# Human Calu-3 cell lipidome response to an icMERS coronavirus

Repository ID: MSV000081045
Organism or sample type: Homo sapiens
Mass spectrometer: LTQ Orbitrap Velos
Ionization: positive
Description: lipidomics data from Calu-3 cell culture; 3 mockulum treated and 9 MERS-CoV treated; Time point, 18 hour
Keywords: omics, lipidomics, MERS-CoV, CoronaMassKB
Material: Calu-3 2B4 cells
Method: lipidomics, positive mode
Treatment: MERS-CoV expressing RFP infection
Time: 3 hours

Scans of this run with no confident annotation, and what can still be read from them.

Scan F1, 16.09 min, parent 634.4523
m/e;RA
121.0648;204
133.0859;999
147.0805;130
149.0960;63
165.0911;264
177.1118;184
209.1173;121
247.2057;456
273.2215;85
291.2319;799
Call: [M+NH4]+ of C33H60O10; best candidate, uncertain: Nonoxynol-9, CCCCCCCCCc1ccc(OCCOCCOCCOCCOCCOCCOCCOCCOCCO)cc1. Likely class: Phenol ethers. Confidence 0.66.
Chance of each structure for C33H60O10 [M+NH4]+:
  Nonoxynol-9, CCCCCCCCCc1ccc(OCCOCCOCCOCCOCCOCCOCCOCCOCCO)cc1 (66%)
  CCC(C)CC(C)(CC)c1ccc(OCCOCCOCCOCCOCCOCCOCCOCCOCCO)cc1 (6%)
  CCC(C)CCC(CC)c1ccc(OCCOCCOCCOCCOCCOCCOCCOCCOCCO)cc1 (5%)
  CCCCCCC(C)(C)c1ccc(OCCOCCOCCOCCOCCOCCOCCOCCOCCO)cc1 (4%)
  other (19%)
Peaks:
  291.2319: C19H31O2+
  273.2215: C19H29O+
  247.2057: C17H27O+
  209.1173: C12H17O3+
  177.1118: C8H17O4+
  165.0911: C10H13O2+
  149.0960: C10H13O+
  147.0805: C10H11O+
  133.0859: C6H13O3+
  121.0648: C8H9O+

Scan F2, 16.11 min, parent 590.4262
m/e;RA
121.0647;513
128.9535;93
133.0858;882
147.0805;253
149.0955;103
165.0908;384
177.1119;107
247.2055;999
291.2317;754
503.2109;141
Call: Tentatively CCCCCCCCCc1ccc(OCCOCCOCCOCCOCCOCCOCCOCCO)cc1 or a related isomer (C31H56O9, [M+NH4]+). Confidence 0.52.
Chance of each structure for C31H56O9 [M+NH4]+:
  CCCCCCCCCc1ccc(OCCOCCOCCOCCOCCOCCOCCOCCO)cc1 (48%)
  CCC(C)CCC(CC)c1ccc(OCCOCCOCCOCCOCCOCCOCCOCCO)cc1 (4%)
  CCCCCCC(C)(C)c1ccc(OCCOCCOCCOCCOCCOCCOCCOCCO)cc1 (4%)
  CCCCC(CCCC)c1ccc(OCCOCCOCCOCCOCCOCCOCCOCCO)cc1 (3%)
  other (41%)
Peaks:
  291.2317: C19H31O2+
  247.2055: C17H27O+
  165.0908: C10H13O2+
  149.0955: C10H13O+
  147.0805: C10H11O+
  121.0647: C8H9O+

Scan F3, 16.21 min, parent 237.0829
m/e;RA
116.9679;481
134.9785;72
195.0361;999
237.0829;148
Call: Likely calcium adduct ion: CaC8H21O3S+. Confidence 0.93.

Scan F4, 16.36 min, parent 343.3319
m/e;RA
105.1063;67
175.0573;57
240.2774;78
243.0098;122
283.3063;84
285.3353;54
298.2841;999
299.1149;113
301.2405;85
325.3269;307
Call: Best ion formula, uncertain: C20H43N2O2+. A better scan would help confirm this.

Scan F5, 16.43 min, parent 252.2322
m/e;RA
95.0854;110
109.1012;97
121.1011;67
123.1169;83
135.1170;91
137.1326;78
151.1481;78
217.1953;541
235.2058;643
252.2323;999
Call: Likely formula C16H29NO ([M+H]+, ion C16H30NO+). Likely class: Fatty Acyls. Confidence 0.85.
Peaks:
  252.2323: C16H30NO+ precursor
  235.2058: C16H27O+
  217.1953: C16H25+
  151.1481: C11H19+
  137.1326: C10H17+
  135.1170: C10H15+
  123.1169: C9H15+
  121.1011: C9H13+
  109.1012: C8H13+
  95.0854: C7H11+

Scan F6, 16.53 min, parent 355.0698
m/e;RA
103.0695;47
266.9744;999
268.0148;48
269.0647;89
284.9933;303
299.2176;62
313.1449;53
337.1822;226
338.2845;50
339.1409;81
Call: Reads as siloxane background ion. A better scan would help confirm this. Confidence 0.93.

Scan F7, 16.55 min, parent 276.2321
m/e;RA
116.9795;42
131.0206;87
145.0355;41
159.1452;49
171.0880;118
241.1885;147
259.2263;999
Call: Best ion formula, uncertain: C18H30NO+. Much of the strong signal is not assigned to this ion.

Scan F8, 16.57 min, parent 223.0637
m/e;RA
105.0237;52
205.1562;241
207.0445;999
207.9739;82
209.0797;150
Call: Reads as siloxane background ion. A better scan would help confirm this. Confidence 0.93.

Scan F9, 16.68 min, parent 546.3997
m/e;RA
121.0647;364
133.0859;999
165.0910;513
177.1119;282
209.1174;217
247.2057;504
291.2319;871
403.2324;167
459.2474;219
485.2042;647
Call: Tentatively CCCCCCCCCc1ccc(OCCOCCOCCOCCOCCOCCOCCO)cc1 or a related isomer (C29H52O8, [M+NH4]+). Confidence 0.51.
Chance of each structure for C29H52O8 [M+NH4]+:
  CCCCCCCCCc1ccc(OCCOCCOCCOCCOCCOCCOCCO)cc1 (21%)
  CCCCCCC(C)(C)c1ccc(OCCOCCOCCOCCOCCOCCOCCO)cc1 (17%)
  other (62%)
Peaks:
  403.2324: C20H35O8+
  291.2319: C19H31O2+
  247.2057: C17H27O+
  209.1174: C12H17O3+
  165.0910: C10H13O2+
  121.0647: C8H9O+

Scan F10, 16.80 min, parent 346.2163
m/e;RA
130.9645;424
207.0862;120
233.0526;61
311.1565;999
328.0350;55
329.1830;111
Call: Best ion formula, uncertain: C24H28NO+. A better scan would help confirm this. Much of the strong signal is not assigned to this ion.

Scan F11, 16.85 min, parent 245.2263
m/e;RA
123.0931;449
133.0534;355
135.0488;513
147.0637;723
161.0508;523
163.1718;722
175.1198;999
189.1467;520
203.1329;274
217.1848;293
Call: The ion is C18H29+. A better scan would help confirm this. Much of the strong signal is not assigned to this ion.

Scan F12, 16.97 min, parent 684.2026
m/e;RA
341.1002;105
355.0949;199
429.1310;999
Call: Reads as siloxane background ion. A better scan would help confirm this. Confidence 0.93.

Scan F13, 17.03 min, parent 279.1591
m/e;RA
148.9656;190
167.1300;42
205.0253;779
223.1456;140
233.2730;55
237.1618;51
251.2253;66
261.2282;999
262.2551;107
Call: The ion is C16H23O4+. A better scan would help confirm this. Much of the strong signal is not assigned to this ion.

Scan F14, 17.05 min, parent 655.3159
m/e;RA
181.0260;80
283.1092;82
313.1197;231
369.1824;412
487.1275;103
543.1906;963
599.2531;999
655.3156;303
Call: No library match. Tentative formulas, best first: C40H44N2NaO5+, score 0.21. Mass differences fit C4H8 to 599.2531.

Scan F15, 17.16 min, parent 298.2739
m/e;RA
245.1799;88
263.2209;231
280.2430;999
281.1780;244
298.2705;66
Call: Best ion formula, uncertain: C18H36NO2+. A better scan would help confirm this. Much of the strong signal is not assigned to this ion.
